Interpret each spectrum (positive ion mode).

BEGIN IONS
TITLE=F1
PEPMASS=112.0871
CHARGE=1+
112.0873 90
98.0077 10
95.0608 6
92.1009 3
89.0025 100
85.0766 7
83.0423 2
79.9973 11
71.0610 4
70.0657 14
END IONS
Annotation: C5H10N3+; most likely C5H9N3 as [M+H]+. No structure assigned. tR 15.9 min.

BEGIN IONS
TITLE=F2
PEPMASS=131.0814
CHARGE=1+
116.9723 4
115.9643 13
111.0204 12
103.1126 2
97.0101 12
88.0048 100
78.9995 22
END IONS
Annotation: Tentative composition C5H11N2O2+. This ion alone may not settle the call. Much of the strong signal is not assigned to this ion. tR 16.0 min.

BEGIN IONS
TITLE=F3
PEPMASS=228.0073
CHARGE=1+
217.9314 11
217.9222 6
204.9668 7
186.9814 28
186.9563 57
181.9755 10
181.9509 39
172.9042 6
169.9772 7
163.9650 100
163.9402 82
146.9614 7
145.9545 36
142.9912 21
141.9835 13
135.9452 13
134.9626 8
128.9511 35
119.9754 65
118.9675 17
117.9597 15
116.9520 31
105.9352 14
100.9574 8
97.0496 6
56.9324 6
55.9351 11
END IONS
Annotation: Likely inorganic or metal-containing ion. (p = 0.80). tR 16.0 min.

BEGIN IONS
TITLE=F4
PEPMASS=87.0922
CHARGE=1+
87.0922 100 C4H11N2+ precursor
70.0658 56 C4H8N+ (loss of NH3)
59.0611 3 C2H7N2+ (loss of C2H4)
53.0393 1
END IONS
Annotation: C4H11N2+; most likely C4H10N2 as [M+H]+. No structure assigned. (p = 0.87). tR 16.0 min.

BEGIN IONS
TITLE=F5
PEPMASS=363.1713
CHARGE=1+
251.0466 100 C12H12O4P+
193.1582 4
179.1429 73 C12H19O+
163.8532 4
153.0701 4 C12H9+
72.0117 4
71.0863 5 C5H11+
END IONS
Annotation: [M+H]+ of C20H27O4P; best candidate, uncertain: 2-Ethylhexyl diphenyl phosphate, CCCCC(CC)COP(=O)(Oc1ccccc1)Oc1ccccc1. (p = 0.64). tR 16.0 min.
Possible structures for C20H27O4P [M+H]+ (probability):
2-Ethylhexyl diphenyl phosphate, CCCCC(CC)COP(=O)(Oc1ccccc1)Oc1ccccc1, p=0.64
octyl diphenyl phosphate, CCCCCCCCOP(=O)(Oc1ccccc1)Oc1ccccc1, p=0.04
4,5-dimethylhexyl diphenyl phosphate, CC(C)C(C)CCCOP(=O)(Oc1ccccc1)Oc1ccccc1, p=0.04
not listed, p=0.28

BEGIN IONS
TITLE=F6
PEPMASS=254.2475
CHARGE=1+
254.2475 100 C16H32NO+ precursor
237.2208 16
219.2106 20 C16H27+ (loss of H2O + NH3)
163.1480 5
153.1271 3 C10H17O+
149.1325 6
137.1327 3 C10H17+
135.1169 8 C10H15+
128.1070 4 C7H14NO+
123.1169 3 C9H15+
121.1011 6 C9H13+
114.0916 7 C6H12NO+
111.1171 5 C8H15+
111.0808 4 C7H11O+
109.1014 4 C8H13+
107.0860 3 C8H11+
100.0761 4 C5H10NO+
99.0813 3 C6H11O+
97.1016 14 C7H13+
97.0653 5 C6H9O+
95.0860 8 C7H11+
85.1018 3 C6H13+
83.0861 18 C6H11+
81.0705 9 C6H9+
71.0861 5 C5H11+
69.0704 15 C5H9+
57.0706 7 C4H9+
55.0550 5 C4H7+
END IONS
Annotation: C16H32NO+; most likely C16H31NO as [M+H]+. No structure assigned. (p = 0.78). tR 16.0 min.

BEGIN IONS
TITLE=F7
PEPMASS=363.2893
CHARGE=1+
363.2893 100 C23H39O3+ precursor
331.2624 7
323.0862 3
307.2257 5
282.0765 3
251.0467 31
195.1228 3
179.1432 51 C12H19O+
161.0243 3
124.0714 2
123.0807 8 C8H11O+
121.1020 2 C9H13+
119.0858 3 C9H11+
97.0541 3
95.0860 3 C7H11+
71.0862 4 C5H11+
END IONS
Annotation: Tentative composition C23H39O3+. (p = 0.69). tR 16.0 min.
Possible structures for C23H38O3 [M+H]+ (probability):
methyl 11-(3,4-dimethyl-5-pentylfuran-2-yl)undec-10-enoate, CCCCCc1oc(C=CCCCCCCCCC(=O)OC)c(C)c1C, p=0.10
CC(C)=CCCC(C)=CCC(O)C(O)(C=O)CC=C(C)CCC=C(C)C, p=0.10
methyl 11-(3,4-dimethyl-5-pent-1-enylfuran-2-yl)undecanoate, CCCC=Cc1oc(CCCCCCCCCCC(=O)OC)c(C)c1C, p=0.05
not listed, p=0.75

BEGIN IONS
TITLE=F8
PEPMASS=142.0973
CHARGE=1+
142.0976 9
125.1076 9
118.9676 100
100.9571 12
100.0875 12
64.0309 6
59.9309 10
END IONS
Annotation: Ion formula C6H12N3O+; adduct and structure open. This ion alone may not settle the call. Much of the strong signal is not assigned to this ion. tR 16.1 min.

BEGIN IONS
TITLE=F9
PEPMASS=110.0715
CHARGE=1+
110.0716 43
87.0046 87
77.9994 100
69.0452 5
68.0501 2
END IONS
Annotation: Ion formula C5H8N3+; adduct and structure open. This scan alone may not settle the call. Much of the strong signal is not assigned to this ion. tR 16.1 min.

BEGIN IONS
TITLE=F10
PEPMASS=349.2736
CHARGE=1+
349.2736 100 C22H37O3+ precursor
339.8096 4
331.2628 5
295.1369 4
293.2107 11
208.9199 4
205.7641 4
179.1431 38 C12H19O+
123.0806 12 C8H11O+
95.0546 4
81.0704 4 C6H9+
79.0891 4
END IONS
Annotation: C22H37O3+; most likely C22H36O3 as [M+H]+. No structure assigned. (p = 0.80). tR 16.1 min.
Possible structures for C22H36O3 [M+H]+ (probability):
12,15-Epoxy-13,14-dimethyleicosa-10,12,14-trienoic acid, CCCCCc1oc(C=CCCCCCCCCC(=O)O)c(C)c1C, p=0.35
not listed, p=0.65

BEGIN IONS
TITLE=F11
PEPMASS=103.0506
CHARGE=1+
103.0505 4 C3H7N2O2+ precursor
100.0248 6
86.0604 5
85.0766 9
82.0143 5
80.0351 5
71.0295 5
62.0679 3
61.0484 15
61.0420 4
61.0403 3
60.0451 39 C2H6NO+ (loss of HNCO)
59.0611 100 C2H7N2+ (loss of CO2)
END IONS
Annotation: C3H7N2O2+; most likely C3H6N2O2 as [M+H]+. No structure assigned. (p = 0.84). tR 16.1 min.
Possible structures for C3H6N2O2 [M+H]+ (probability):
Cycloserine, NC1CONC1=O, p=0.35
3-Amino-2-oxazolidone, NN1CCOC1=O, p=0.05
not listed, p=0.60

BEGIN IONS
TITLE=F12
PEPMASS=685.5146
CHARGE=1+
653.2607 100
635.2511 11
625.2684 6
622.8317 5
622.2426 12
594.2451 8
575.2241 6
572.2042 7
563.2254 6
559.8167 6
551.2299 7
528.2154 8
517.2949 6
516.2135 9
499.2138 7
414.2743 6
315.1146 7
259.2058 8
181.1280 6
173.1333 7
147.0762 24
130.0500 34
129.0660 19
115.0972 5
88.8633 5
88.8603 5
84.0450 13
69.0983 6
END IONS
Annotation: Tentative composition C41H69N2O6+. Much of the strong signal is not assigned to this ion. tR 16.1 min.

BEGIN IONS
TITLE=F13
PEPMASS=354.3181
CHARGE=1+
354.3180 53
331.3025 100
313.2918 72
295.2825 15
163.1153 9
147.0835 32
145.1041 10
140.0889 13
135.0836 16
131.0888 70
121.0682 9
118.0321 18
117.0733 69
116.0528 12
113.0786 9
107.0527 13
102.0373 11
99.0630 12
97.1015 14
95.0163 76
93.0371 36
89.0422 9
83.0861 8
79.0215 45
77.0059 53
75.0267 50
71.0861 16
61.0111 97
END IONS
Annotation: Low-mass fragments fit 97.1015 C7H13+, 83.0861 C6H11+, 71.0861 C5H11+. Formula: undetermined. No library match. tR 16.1 min.

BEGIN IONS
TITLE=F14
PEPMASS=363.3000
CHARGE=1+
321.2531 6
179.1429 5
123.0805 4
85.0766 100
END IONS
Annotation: Tentative formulas, best first: C22H39N2O2+ (63% of fragment height). Top candidate: [M+H]+ of C22H38N2O2. If C22H39N2O2+: fragment formulas: 179.1429 C12H19O+, 85.0766 C4H9N2+. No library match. tR 16.1 min.

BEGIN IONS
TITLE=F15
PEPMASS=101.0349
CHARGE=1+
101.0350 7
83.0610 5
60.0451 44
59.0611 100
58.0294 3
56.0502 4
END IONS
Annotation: Formula: undetermined. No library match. tR 16.1 min.

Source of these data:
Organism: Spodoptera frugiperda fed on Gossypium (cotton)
Instrument: Q Exactive
Preparation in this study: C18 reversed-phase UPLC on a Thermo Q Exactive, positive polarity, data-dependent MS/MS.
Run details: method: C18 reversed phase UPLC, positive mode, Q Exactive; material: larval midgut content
Study: Massive Cotton pos gutcontent faeces
MassIVE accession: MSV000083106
